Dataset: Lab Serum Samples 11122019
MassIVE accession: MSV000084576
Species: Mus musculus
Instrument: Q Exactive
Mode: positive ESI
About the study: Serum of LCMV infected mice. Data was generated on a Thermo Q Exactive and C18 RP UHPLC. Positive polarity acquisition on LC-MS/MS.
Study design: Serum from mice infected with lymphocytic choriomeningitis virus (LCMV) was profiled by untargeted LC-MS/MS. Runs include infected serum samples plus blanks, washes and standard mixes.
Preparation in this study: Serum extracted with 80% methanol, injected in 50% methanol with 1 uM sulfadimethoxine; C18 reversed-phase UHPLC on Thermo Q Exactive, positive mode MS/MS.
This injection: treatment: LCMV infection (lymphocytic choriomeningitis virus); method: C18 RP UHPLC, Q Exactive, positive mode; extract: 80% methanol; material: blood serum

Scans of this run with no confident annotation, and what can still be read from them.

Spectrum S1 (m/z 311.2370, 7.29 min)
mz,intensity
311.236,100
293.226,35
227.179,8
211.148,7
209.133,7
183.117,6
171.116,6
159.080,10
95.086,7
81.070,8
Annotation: Losses from the precursor: H2O to 293.226. Formula candidates: C22H31O+ (score 0.94, explains 59%). Assuming C22H31O+: assigned ions: 293.226 C22H29+, 211.148 C16H19+, 209.133 C16H17+, 183.117 C14H15+, 171.116 C13H15+, 159.080 C11H11O+, 95.086 C7H11+, 81.070 C6H9+. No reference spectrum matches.

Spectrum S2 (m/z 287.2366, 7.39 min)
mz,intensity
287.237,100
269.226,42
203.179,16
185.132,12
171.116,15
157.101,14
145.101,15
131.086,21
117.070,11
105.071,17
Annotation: Likely formula C20H32O2 ([M+H-H2O]+, ion C20H31O+). Estimated probability 0.86.
Assigned peaks: 105.071 C8H9+; 117.070 C9H9+; 131.086 C10H11+; 145.101 C11H13+; 157.101 C12H13+; 171.116 C13H15+; 185.132 C14H17+; 203.179 C15H23+ (loss of C5H8O); 269.226 C20H29+ (loss of H2O); 287.237 precursor

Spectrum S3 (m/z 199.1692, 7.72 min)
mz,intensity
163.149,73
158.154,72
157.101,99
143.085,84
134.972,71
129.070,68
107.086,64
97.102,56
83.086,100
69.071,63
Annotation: Tentatively 5-Dodecanolide, CCCCCCCC1CCCC(=O)O1 or a related isomer (C12H22O2, [M+H]+).

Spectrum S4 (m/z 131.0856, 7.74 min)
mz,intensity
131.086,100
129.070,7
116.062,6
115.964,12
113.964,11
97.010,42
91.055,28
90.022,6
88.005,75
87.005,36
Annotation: Best ion formula, uncertain: C10H11+. Some main peaks are unassigned, so the spectrum may be mixed.

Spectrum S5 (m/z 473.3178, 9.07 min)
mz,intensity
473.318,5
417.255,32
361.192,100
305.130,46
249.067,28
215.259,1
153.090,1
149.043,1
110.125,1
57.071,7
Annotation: Likely formula C29H45O3P ([M+H]+, ion C29H46O3P+).
